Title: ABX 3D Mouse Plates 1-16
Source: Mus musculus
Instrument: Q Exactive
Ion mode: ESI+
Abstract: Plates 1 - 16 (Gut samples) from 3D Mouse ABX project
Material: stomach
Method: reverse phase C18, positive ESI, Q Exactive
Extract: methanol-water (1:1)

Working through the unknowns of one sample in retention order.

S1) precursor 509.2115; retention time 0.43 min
productMz=68.918 rel_int=0.04
productMz=70.066 rel_int=0.10 ann=C4H8N+
productMz=72.081 rel_int=0.11 ann=C4H10N+
productMz=84.081 rel_int=0.22 ann=C5H10N+
productMz=86.097 rel_int=0.09 ann=C5H12N+
productMz=120.081 rel_int=1.00 ann=C8H10N+
productMz=129.102 rel_int=0.32 ann=C6H13N2O+
productMz=130.086 rel_int=0.10 ann=C6H12NO2+
productMz=136.062 rel_int=0.08 ann=C5H6N5+
productMz=141.165 rel_int=0.05 ann=C10H21+
productMz=147.077 rel_int=0.06 ann=C5H11N2O3+
productMz=166.087 rel_int=0.60 ann=C9H12NO2+
productMz=167.092 rel_int=0.07
productMz=169.192 rel_int=0.05
productMz=262.140 rel_int=0.07 ann=C10H20N3O5+
productMz=453.866 rel_int=0.06
productMz=509.213 rel_int=0.71 ann=C20H34KN6O7+ (precursor)
Best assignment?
Ion C20H34KN6O7+, likely [M+K]+ of C20H34N6O7; structure open. Class: Polypeptides. This ion alone may not settle the call. Estimated probability 0.78.

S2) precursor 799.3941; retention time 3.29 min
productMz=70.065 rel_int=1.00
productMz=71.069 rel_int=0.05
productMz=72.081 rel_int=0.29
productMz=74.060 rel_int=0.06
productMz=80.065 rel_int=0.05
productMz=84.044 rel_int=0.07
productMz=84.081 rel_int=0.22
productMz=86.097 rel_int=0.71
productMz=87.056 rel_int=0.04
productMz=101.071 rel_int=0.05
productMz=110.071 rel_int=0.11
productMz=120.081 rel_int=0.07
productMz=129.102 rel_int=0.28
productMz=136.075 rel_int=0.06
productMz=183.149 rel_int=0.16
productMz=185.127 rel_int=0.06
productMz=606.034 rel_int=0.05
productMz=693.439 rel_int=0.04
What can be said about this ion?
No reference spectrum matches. Formula: undetermined. Small ions: 129.102 C6H13N2O+, 120.081 C8H10N+, 110.071 C5H8N3+, 86.097 C5H12N+, 84.081 C5H10N+, 84.044 C4H6NO+, 74.060 C3H8NO+, 72.081 C4H10N+, 70.065 C4H8N+. Often a marker: 86.097 (leucine or isoleucine immonium), 84.081 (lysine or pipecolate immonium), 70.065 (proline immonium); isomers are possible.

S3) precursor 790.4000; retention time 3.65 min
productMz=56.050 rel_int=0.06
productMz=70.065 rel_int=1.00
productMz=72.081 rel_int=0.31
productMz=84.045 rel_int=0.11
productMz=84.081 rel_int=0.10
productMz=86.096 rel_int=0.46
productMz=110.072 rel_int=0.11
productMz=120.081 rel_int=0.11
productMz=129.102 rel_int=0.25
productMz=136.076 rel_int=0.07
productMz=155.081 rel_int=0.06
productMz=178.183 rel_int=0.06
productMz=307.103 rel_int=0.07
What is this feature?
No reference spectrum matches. Formula: undetermined. Small ions: 155.081 C7H11N2O2+, 136.076 C8H10NO+, 129.102 C6H13N2O+, 120.081 C8H10N+, 110.072 C5H8N3+, 86.096 C5H12N+, 84.081 C5H10N+, 84.045 C4H6NO+, 72.081 C4H10N+, 70.065 C4H8N+, 56.050 C3H6N+. Often a marker: 86.096 (leucine or isoleucine immonium), 70.065 (proline immonium); isomers are possible.

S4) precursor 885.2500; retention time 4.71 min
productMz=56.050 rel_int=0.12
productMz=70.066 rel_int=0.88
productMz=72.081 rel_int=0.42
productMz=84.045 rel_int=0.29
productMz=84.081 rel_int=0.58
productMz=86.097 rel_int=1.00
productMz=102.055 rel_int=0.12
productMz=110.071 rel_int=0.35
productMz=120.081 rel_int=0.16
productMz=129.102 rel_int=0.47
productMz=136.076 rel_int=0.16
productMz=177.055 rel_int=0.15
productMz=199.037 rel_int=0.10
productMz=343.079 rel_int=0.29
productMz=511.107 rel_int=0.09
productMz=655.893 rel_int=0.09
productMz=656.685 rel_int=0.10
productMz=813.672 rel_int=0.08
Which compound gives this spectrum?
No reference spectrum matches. Formula: undetermined. Small ions: 136.076 C8H10NO+, 129.102 C6H13N2O+, 120.081 C8H10N+, 110.071 C5H8N3+, 102.055 C4H8NO2+, 86.097 C5H12N+, 84.081 C5H10N+, 84.045 C4H6NO+, 72.081 C4H10N+, 70.066 C4H8N+, 56.050 C3H6N+. Often a marker: 136.076 (tyrosine immonium), 120.081 (phenylalanine immonium), 110.071 (histidine immonium); isomers are possible.

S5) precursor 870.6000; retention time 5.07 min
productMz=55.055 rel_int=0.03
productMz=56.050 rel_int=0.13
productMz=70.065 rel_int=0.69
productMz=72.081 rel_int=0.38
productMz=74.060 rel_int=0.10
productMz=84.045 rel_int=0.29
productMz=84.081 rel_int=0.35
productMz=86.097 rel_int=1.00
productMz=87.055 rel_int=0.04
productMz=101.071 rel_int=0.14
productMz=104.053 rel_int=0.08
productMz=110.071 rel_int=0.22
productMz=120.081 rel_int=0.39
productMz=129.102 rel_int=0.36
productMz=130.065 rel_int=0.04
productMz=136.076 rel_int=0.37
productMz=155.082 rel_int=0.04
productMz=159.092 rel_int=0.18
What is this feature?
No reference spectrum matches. Formula: undetermined. Small ions: 159.092 C10H11N2+, 136.076 C8H10NO+, 129.102 C6H13N2O+, 120.081 C8H10N+, 110.071 C5H8N3+, 101.071 C4H9N2O+, 86.097 C5H12N+, 84.081 C5H10N+, 84.045 C4H6NO+, 74.060 C3H8NO+, 72.081 C4H10N+, 70.065 C4H8N+, 56.050 C3H6N+. Often a marker: 159.092 (tryptophan immonium), 136.076 (tyrosine immonium), 120.081 (phenylalanine immonium); isomers are possible.
